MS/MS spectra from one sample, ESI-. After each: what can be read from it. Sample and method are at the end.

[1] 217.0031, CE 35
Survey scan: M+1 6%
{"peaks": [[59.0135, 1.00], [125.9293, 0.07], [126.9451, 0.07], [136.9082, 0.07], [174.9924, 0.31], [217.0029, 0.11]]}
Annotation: Losses from the precursor: C2H2O to 174.9924. Candidate ion formulas, none certain: C4H11O6P2- (score 0.19, explains 67%). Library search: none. Retention 13.2 min.

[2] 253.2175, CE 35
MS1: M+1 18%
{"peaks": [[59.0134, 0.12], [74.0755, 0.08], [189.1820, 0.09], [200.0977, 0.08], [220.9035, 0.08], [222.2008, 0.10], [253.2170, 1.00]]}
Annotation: Ion formula probably C16H29O2-. Retention 13.2 min.

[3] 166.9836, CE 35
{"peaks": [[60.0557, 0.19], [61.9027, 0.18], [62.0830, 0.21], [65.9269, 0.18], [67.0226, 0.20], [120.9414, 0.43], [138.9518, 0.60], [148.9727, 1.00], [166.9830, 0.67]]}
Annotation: Losses from the precursor: H2O to 148.9727, C2H4 to 138.9518, C2H6O to 120.9414. No formula scored well. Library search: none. Retention 13.2 min.

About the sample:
Organism: Vibrio cholerae
Acquired on: Thermo Fusion Orbitrap
Method: hilic neg
Strain: N16961 background
Material: bacterial cells
This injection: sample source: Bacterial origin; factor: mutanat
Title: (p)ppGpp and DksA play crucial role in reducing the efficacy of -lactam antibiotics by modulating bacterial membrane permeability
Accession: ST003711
